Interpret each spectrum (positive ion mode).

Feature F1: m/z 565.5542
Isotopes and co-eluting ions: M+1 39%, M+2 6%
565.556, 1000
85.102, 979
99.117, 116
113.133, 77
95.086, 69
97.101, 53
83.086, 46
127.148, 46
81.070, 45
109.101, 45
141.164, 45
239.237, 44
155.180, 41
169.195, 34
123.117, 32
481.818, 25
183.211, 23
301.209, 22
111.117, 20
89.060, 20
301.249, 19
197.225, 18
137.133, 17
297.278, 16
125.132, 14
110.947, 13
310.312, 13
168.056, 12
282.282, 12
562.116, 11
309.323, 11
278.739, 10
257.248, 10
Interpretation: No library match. Candidate ion formulas, none certain: C37H73O3+, score 0.89. If right, neutral C37H72O3, [M+H]+. If C37H73O3+: fragment formulas: 239.237 C16H31O+, 155.180 C11H23+, 141.164 C10H21+, 127.148 C9H19+, 113.133 C8H17+, 109.101 C8H13+, 99.117 C7H15+, 97.101 C7H13+, 95.086 C7H11+, 85.102 C6H13+, 83.086 C6H11+, 81.070 C6H9+. RT 1064 s. Collision energy 25.

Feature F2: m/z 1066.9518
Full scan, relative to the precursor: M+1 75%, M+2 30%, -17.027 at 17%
177.163, 1000 (C13H21+)
444.374, 507 (C33H48+•)
121.101, 408 (C9H13+)
93.070, 310 (C7H9+)
95.086, 295 (C7H11+)
107.086, 174 (C8H11+)
137.132, 167 (C10H17+)
537.445, 145
109.101, 137 (C8H13+)
119.085, 134 (C9H11+)
189.163, 126 (C14H21+)
347.272, 125 (C26H35+)
133.101, 114 (C10H13+)
81.070, 107 (C6H9+)
123.117, 93 (C9H15+)
793.687, 86 (C56H89O2+)
203.179, 85 (C15H23+)
171.116, 82 (C13H15+)
135.116, 81 (C10H15+)
175.148, 79 (C13H19+)
215.179, 75
147.117, 74 (C11H15+)
159.116, 73 (C12H15+)
149.132, 70 (C11H17+)
185.132, 69 (C14H17+)
145.101, 64 (C11H13+)
91.055, 63 (C7H7+)
173.132, 57 (C13H17+)
211.147, 56
321.257, 54 (C24H33+)
603.511, 48
269.226, 48 (C20H29+)
237.164, 46 (C18H21+)
105.070, 46 (C8H9+)
183.116, 44
223.147, 43
Interpretation: Tentative composition C72H124NO4+. Another ion of the same compound would help confirm this. RT 1076 s. Collision energy 25.

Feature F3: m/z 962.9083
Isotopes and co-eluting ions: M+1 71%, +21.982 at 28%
102.128, 1000
663.628, 105 (C43H83O4+)
577.518, 94 (C37H69O4+)
689.644, 89 (C45H85O4+)
661.615, 39
605.551, 31
85.102, 24
103.131, 21
88.113, 20
95.086, 19
633.586, 18
109.101, 14
81.070, 14
83.086, 13
97.101, 10
Interpretation: Tentative composition C61H120NO6+. RT 1075 s. Collision energy 25.

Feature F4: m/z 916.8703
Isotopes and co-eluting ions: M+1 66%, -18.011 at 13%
619.602, 1000 (C41H79O3+)
617.584, 640
85.102, 575 (C6H13+)
601.519, 452
577.518, 329 (C37H69O4+)
603.534, 313 (C39H71O4+)
659.596, 310 (C43H79O4+)
643.601, 263 (C43H79O3+)
631.565, 254 (C41H75O4+)
95.086, 246 (C7H11+)
81.070, 231 (C6H9+)
97.101, 226 (C7H13+)
83.086, 209 (C6H11+)
109.101, 179 (C8H13+)
621.617, 161 (C41H81O3+)
593.585, 150 (C39H77O3+)
88.112, 132
111.117, 128 (C8H15+)
121.101, 123 (C9H13+)
633.580, 120 (C41H77O4+)
135.117, 112 (C10H15+)
99.117, 99 (C7H15+)
123.117, 98 (C9H15+)
265.250, 92
575.503, 82 (C37H67O4+)
629.553, 80
149.132, 77 (C11H17+)
615.575, 76 (C41H75O3+)
113.132, 73 (C8H17+)
589.558, 70 (C39H73O3+)
264.269, 63 (C18H34N+)
565.551, 62
263.235, 56
93.070, 55 (C7H9+)
107.085, 50 (C8H11+)
163.148, 48 (C12H19+)
Interpretation: Tentative composition C59H114NO5+. This scan alone may not settle the call. RT 1058 s. Collision energy 25.

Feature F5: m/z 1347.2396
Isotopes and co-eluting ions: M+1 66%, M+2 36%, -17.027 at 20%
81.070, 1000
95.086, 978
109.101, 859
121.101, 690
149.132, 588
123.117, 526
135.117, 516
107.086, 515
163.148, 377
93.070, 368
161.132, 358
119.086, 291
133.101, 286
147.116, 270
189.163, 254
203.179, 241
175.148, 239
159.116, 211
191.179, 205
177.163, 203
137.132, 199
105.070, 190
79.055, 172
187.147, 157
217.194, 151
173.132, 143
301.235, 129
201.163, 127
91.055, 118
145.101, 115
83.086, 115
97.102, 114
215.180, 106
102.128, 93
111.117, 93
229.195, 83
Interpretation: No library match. Formula: undetermined. Small ions: 173.132 C13H17+, 163.148 C12H19+, 161.132 C12H17+, 159.116 C12H15+, 149.132 C11H17+, 147.116 C11H15+, 145.101 C11H13+, 137.132 C10H17+, 135.117 C10H15+, 133.101 C10H13+, 123.117 C9H15+, 121.101 C9H13+, 119.086 C9H11+, 111.117 C8H15+, 109.101 C8H13+, 107.086 C8H11+, 105.070 C8H9+, 102.128 C6H16N+, 97.102 C7H13+, 95.086 C7H11+, 93.070 C7H9+, 91.055 C7H7+, 83.086 C6H11+, 81.070 C6H9+, 79.055 C6H7+. RT 1060 s. Collision energy 25.

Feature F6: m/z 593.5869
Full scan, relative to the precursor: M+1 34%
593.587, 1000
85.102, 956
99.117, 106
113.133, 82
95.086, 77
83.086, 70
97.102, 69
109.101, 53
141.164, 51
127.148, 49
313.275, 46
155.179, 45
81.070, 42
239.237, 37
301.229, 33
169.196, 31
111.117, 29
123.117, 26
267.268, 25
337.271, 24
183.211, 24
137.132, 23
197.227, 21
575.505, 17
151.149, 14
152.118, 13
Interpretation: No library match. Candidate ion formulas, none certain: C39H77O3+, score 0.79. If right, neutral C39H76O3, [M+H]+. If C39H77O3+: fragment formulas: 313.275 C19H37O3+, 155.179 C11H23+, 141.164 C10H21+, 127.148 C9H19+, 113.133 C8H17+, 109.101 C8H13+, 99.117 C7H15+, 97.102 C7H13+, 95.086 C7H11+, 85.102 C6H13+, 83.086 C6H11+, 81.070 C6H9+. RT 1076 s. Collision energy 25.

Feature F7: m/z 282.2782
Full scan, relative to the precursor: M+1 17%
282.278, 1000 (C18H36NO+ (precursor))
247.242, 254 (C18H31+)
265.252, 220 (C18H33O+)
97.101, 151 (C7H13+)
83.086, 132 (C6H11+)
135.117, 125 (C10H15+)
81.070, 100 (C6H9+)
114.091, 93 (C6H12NO+)
111.117, 90 (C8H15+)
95.086, 87 (C7H11+)
149.133, 87 (C11H17+)
109.101, 77 (C8H13+)
121.101, 72 (C9H13+)
128.107, 70 (C7H14NO+)
100.076, 61 (C5H10NO+)
111.080, 60 (C7H11O+)
139.111, 56 (C9H15O+)
85.101, 55 (C6H13+)
163.148, 48
177.163, 45
123.117, 42 (C9H15+)
97.065, 40 (C6H9O+)
125.096, 36 (C8H13O+)
151.148, 34 (C11H19+)
107.086, 31 (C8H11+)
142.122, 28 (C8H16NO+)
137.132, 27 (C10H17+)
181.159, 27 (C12H21O+)
191.179, 26
125.133, 26 (C9H17+)
184.170, 26 (C11H22NO+)
153.127, 26 (C10H17O+)
86.060, 25 (C4H8NO+)
229.126, 25
167.143, 25 (C11H19O+)
170.154, 25 (C10H20NO+)
Interpretation: Tentatively the lipid FA 18:1 amide (C18H35NO, [M+H]+). RT 1059 s. Collision energy 25.

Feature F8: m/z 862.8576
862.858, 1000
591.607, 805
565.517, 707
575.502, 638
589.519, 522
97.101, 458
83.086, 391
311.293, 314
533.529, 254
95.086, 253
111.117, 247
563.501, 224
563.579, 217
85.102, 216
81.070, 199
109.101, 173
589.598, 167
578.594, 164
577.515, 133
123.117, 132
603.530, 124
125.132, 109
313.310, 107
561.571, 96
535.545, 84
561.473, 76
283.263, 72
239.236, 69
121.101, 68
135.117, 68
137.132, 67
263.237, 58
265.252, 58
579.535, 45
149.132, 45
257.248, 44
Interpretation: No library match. Formula: undetermined. Small ions: 149.132 C11H17+, 137.132 C10H17+, 135.117 C10H15+, 125.132 C9H17+, 123.117 C9H15+, 121.101 C9H13+, 111.117 C8H15+, 109.101 C8H13+, 97.101 C7H13+, 95.086 C7H11+, 85.102 C6H13+, 83.086 C6H11+, 81.070 C6H9+. RT 1075 s. Collision energy 25.

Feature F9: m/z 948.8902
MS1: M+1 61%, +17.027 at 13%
88.112, 1000
603.533, 285
601.519, 158
81.070, 149 (C6H9+)
95.086, 147 (C7H11+)
649.512, 143
651.531, 143
675.628, 102 (C44H83O4+)
577.518, 96 (C37H69O4+)
109.101, 96 (C8H13+)
649.614, 93 (C42H81O4+)
121.101, 79 (C9H13+)
135.117, 74 (C10H15+)
83.086, 73 (C6H11+)
93.070, 61 (C7H9+)
123.117, 59 (C9H15+)
97.101, 57 (C7H13+)
599.504, 54
265.252, 53 (C18H33O+)
647.594, 52
602.518, 51
107.086, 50 (C8H11+)
339.288, 47
133.101, 43 (C10H13+)
91.055, 42 (C7H7+)
149.132, 42 (C11H17+)
102.128, 41
79.055, 38
131.085, 37
605.549, 36
119.086, 35
105.070, 35
111.117, 34
161.133, 34
145.101, 30
393.349, 30
Interpretation: Tentative composition C60H118NO6+. This scan alone may not settle the call. RT 1066 s. Collision energy 25.

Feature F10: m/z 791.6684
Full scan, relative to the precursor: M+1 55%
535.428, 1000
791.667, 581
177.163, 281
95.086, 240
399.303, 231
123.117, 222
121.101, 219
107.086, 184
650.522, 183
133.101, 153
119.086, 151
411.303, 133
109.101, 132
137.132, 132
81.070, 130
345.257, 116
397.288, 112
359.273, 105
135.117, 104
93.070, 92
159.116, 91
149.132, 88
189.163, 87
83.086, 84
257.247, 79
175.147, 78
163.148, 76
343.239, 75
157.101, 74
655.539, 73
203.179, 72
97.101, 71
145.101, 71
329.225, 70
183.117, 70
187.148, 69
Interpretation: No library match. Formula: undetermined. Small ions: 149.132 C11H17+, 145.101 C11H13+, 137.132 C10H17+, 135.117 C10H15+, 133.101 C10H13+, 123.117 C9H15+, 121.101 C9H13+, 119.086 C9H11+, 109.101 C8H13+, 107.086 C8H11+, 97.101 C7H13+, 95.086 C7H11+, 93.070 C7H9+, 83.086 C6H11+, 81.070 C6H9+. RT 1068 s. Collision energy 25.

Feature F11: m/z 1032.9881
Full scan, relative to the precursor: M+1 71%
759.721, 1000 (C50H95O4+)
88.112, 455
97.101, 291 (C7H13+)
83.086, 242 (C6H11+)
95.086, 239 (C7H11+)
239.236, 198
102.128, 167
109.101, 160 (C8H13+)
81.070, 160 (C6H9+)
111.117, 160 (C8H15+)
235.205, 153 (C16H27O+)
217.195, 125 (C16H25+)
123.117, 99 (C9H15+)
135.116, 86 (C10H15+)
85.101, 84 (C6H13+)
121.101, 70 (C9H13+)
137.132, 68 (C10H17+)
125.132, 67 (C9H17+)
253.215, 52
301.226, 52
503.480, 48
151.148, 42 (C11H19+)
257.246, 36
221.226, 32
161.132, 32
147.116, 32
153.127, 27
149.132, 25
491.445, 25
237.220, 25
179.142, 25
165.127, 24
107.086, 24
165.163, 23
133.101, 23
151.112, 22
Interpretation: Tentative composition C66H130NO6+. RT 1068 s. Collision energy 25.

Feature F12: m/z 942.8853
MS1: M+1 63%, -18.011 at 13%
88.112, 1000 (C5H14N+)
85.102, 646 (C6H13+)
621.617, 587 (C41H81O3+)
645.617, 406 (C43H81O3+)
593.586, 370 (C39H77O3+)
601.519, 294 (C39H69O4+)
95.086, 256 (C7H11+)
669.617, 252 (C45H81O3+)
575.502, 243 (C37H67O4+)
603.535, 242 (C39H71O4+)
81.070, 202 (C6H9+)
685.613, 194 (C45H81O4+)
641.586, 190 (C43H77O3+)
657.580, 170 (C43H77O4+)
109.101, 161 (C8H13+)
643.602, 159 (C43H79O3+)
97.101, 156 (C7H13+)
629.553, 156 (C41H73O4+)
83.086, 147 (C6H11+)
203.179, 139 (C15H23+)
599.504, 136
627.533, 107
121.101, 100 (C9H13+)
619.602, 96 (C41H79O3+)
287.235, 96
99.117, 96 (C7H15+)
123.117, 91 (C9H15+)
111.117, 83 (C8H15+)
655.564, 78
135.117, 77 (C10H15+)
119.086, 74 (C9H11+)
313.273, 70
659.597, 70 (C43H79O4+)
93.070, 69 (C7H9+)
315.268, 66 (C22H35O+)
133.102, 66 (C10H13+)
Interpretation: Tentative composition C61H116NO5+. Another ion of the same compound would help confirm this. RT 1059 s. Collision energy 25.

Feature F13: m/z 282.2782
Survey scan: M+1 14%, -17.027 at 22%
282.278, 1000 (C18H36NO+ (precursor))
247.241, 271 (C18H31+)
265.252, 224 (C18H33O+)
97.101, 209 (C7H13+)
83.086, 182 (C6H11+)
135.117, 130 (C10H15+)
95.086, 124 (C7H11+)
111.117, 112 (C8H15+)
81.070, 106 (C6H9+)
149.132, 104 (C11H17+)
114.091, 101 (C6H12NO+)
109.101, 84 (C8H13+)
121.101, 81 (C9H13+)
100.076, 78 (C5H10NO+)
123.117, 63 (C9H15+)
163.148, 60
97.065, 57 (C6H9O+)
107.085, 54 (C8H11+)
111.080, 48 (C7H11O+)
125.096, 44 (C8H13O+)
128.106, 43
86.060, 41 (C4H8NO+)
125.132, 40 (C9H17+)
142.122, 38 (C8H16NO+)
139.111, 38
177.164, 37
170.153, 36
85.101, 35 (C6H13+)
137.132, 35 (C10H17+)
93.070, 32 (C7H9+)
165.164, 32 (C12H21+)
191.179, 31
226.216, 30
153.127, 29 (C10H17O+)
156.137, 27
151.148, 24 (C11H19+)
Interpretation: Tentatively the lipid FA 18:1 amide (C18H35NO, [M+H]+). RT 1069 s. Collision energy 25.

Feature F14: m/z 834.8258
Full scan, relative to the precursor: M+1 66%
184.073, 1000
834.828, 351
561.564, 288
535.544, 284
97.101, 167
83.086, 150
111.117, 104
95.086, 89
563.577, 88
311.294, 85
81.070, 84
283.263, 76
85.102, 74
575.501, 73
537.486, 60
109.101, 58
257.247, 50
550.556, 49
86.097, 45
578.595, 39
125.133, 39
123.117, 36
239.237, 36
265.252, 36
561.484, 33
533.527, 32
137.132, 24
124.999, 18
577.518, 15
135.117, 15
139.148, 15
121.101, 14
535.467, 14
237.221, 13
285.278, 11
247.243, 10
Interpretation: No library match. Formula: undetermined. Small ions: 111.117 C8H15+, 109.101 C8H13+, 97.101 C7H13+, 95.086 C7H11+, 85.102 C6H13+, 83.086 C6H11+, 81.070 C6H9+. RT 1063 s. Collision energy 25.

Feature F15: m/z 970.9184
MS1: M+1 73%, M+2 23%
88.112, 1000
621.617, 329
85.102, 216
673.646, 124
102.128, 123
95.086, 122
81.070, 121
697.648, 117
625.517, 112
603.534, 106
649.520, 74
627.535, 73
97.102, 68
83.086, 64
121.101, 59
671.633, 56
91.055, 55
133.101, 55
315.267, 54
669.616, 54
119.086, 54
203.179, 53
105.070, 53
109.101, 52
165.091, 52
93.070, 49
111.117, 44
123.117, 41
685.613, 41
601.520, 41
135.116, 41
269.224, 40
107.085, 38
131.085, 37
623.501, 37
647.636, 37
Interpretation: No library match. Formula: undetermined. Small ions: 133.101 C10H13+, 121.101 C9H13+, 119.086 C9H11+, 109.101 C8H13+, 105.070 C8H9+, 102.128 C6H16N+, 97.102 C7H13+, 95.086 C7H11+, 91.055 C7H7+, 88.112 C5H14N+, 85.102 C6H13+, 83.086 C6H11+, 81.070 C6H9+. RT 1070 s. Collision energy 25.

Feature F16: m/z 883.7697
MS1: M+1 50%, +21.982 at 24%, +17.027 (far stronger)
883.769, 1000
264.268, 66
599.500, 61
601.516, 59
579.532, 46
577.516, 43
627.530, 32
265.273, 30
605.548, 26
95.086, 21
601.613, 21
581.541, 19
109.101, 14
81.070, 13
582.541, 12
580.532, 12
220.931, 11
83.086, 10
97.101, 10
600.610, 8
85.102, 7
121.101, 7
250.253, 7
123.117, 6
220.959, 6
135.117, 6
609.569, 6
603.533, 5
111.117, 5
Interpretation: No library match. Formula: undetermined. Small ions: 135.117 C10H15+, 123.117 C9H15+, 121.101 C9H13+, 111.117 C8H15+, 109.101 C8H13+, 97.101 C7H13+, 95.086 C7H11+, 85.102 C6H13+, 83.086 C6H11+, 81.070 C6H9+. RT 1078 s. Collision energy 25.

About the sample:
Sample origin: Mus musculus
Acquired on: Thermo Q Exactive Plus Orbitrap
Study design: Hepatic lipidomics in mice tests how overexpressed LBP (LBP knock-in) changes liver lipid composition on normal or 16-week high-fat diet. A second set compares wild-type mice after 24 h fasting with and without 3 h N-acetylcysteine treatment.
Method: positive mode, reversed phase C18
Genotype: wild type
Material: liver
Treatment: 24 h fasting, no NAC
Sample: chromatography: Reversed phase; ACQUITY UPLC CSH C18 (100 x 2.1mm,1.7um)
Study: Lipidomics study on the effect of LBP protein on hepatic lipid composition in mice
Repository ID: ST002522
